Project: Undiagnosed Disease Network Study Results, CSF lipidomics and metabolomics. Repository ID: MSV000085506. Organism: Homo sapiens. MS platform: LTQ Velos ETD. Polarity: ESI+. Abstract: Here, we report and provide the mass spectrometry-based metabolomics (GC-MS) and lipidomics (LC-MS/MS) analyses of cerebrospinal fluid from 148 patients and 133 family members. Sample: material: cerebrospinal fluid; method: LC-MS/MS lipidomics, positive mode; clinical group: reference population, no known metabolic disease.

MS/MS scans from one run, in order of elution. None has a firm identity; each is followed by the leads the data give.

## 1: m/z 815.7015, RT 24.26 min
strong (>30%): 184.0138
medium (5-30%): 797.6758 799.6664 [C46H92N2O6P+]
-> Tentative composition C47H96N2O6P+. A better scan would help confirm this. (p = 0.82)

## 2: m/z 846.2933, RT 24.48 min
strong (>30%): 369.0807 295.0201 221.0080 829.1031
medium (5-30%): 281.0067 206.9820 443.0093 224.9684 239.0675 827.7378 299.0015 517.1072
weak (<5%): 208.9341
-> Reads as siloxane background ion. A better scan would help confirm this. (p = 0.93)

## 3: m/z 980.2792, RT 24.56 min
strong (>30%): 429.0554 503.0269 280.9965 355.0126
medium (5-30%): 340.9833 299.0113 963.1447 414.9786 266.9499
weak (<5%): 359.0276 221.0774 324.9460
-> Reads as siloxane background ion. A better scan would help confirm this. (p = 0.93)

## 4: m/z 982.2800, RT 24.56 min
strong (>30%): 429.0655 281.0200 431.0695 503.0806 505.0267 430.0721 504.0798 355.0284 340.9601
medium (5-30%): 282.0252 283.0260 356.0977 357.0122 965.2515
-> Reads as siloxane background ion. A better scan would help confirm this. (p = 0.93)

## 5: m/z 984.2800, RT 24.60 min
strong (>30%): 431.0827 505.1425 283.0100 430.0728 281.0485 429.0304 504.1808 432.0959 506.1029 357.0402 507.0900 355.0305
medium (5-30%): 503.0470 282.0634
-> Reads as siloxane background ion. A better scan would help confirm this. (p = 0.93)

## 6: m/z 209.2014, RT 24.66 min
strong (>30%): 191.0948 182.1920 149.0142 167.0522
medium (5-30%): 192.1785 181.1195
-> Tentative composition C13H25N2+. A better scan would help confirm this. Some main peaks are unassigned, so the spectrum may be mixed.

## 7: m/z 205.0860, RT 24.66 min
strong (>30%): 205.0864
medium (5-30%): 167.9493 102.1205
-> Tentative composition C12H13O3+. A better scan would help confirm this.

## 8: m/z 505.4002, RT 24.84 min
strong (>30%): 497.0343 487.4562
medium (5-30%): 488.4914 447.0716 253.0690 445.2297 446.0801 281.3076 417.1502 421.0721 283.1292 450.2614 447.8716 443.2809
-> Tentative composition C30H53N2O4+. A better scan would help confirm this. Some main peaks are unassigned, so the spectrum may be mixed.
